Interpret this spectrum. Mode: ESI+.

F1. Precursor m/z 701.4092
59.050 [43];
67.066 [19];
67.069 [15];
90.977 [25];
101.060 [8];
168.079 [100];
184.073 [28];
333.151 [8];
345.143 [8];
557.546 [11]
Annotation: Ion formula probably C42H63KO4P+. Another ion of the same compound would help confirm this. Elutes at 3994 s.

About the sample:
Sample origin: Bathymodiolus puteoserpentis
Mass spectrometer: Q Exactive
Preparation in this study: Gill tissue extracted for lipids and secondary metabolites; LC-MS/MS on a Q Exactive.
This injection: material: gill tissue
Study: Bathymodiolus comp
